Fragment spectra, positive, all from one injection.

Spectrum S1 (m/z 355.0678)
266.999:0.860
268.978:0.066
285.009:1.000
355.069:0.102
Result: Reads as siloxane background ion. (p = 0.95). Eluted at 56.7 min.

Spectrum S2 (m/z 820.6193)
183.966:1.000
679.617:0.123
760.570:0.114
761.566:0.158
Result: Best ion formula, uncertain: C48H87NO7P+. Eluted at 56.8 min.

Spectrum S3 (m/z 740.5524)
95.085:0.076 <C7H11+>
121.101:0.064 <C9H13+>
146.982:1.000 <C2H5NaO4P+>
279.268:0.397 <C19H35O+>
362.277:0.102
363.280:0.067
535.508:0.250 <C35H67O3+>
557.490:0.132
681.482:0.760 <C37H71NaO7P+ loss of C3H9N>
740.556:0.087 <precursor>
Result: C40H80NNaO7P+; most likely C40H80NO7P as [M+Na]+. No structure assigned. Class: Glycerophospholipids. (p = 0.88). Eluted at 56.8 min.

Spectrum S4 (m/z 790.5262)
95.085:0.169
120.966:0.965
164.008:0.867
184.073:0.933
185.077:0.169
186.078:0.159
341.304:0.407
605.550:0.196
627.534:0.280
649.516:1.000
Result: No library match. No formula scored well. By mass alone: 95.085 C7H11+. Eluted at 56.9 min.

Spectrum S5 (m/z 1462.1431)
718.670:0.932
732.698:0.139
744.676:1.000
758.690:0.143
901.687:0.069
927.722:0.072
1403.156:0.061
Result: Best ion formula, uncertain: C80H164N2NaO14P2+. Another ion of the same compound would help confirm this. Some main peaks are unassigned, so the spectrum may be mixed. Eluted at 57.0 min.

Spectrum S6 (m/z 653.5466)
159.051:0.116
171.044:0.112 <C11H7O2+>
185.050:0.116
199.083:0.101
201.102:0.133
213.111:0.120
267.171:0.125
341.284:0.290 <C24H37O+>
367.337:1.000 <C27H43+>
369.283:0.220
Result: Composition C43H73O4+; not identified further. This scan alone may not settle the call. (p = 0.96). Eluted at 57.0 min.

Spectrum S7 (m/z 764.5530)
280.314:0.032
361.319:0.064
378.299:1.000 <C23H40NO3+>
387.293:0.471 <C28H37N+•>
404.309:0.282
623.629:0.049
746.602:0.162
Result: Composition C44H79NO7P+; not identified further. This scan alone may not settle the call. (p = 0.98). Eluted at 57.1 min.

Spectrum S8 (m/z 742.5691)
146.982:0.188 <C2H5NaO4P+>
184.073:0.099
537.523:0.343 <C35H69O3+>
559.506:0.105
683.498:1.000 <C37H73NaO7P+ loss of C3H9N>
742.571:0.288 <precursor>
Result: C40H82NNaO7P+; most likely C40H82NO7P as [M+Na]+. No structure assigned. Class: Glycerophospholipids. (p = 0.95). Eluted at 57.1 min.

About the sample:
Sample origin: Homo sapiens
Instrument: LTQ Orbitrap Velos
This injection: treatment: MERS-CoV expressing RFP infection; method: lipidomics, positive mode; time: 12 hours; material: Calu-3 2B4 cells
Dataset: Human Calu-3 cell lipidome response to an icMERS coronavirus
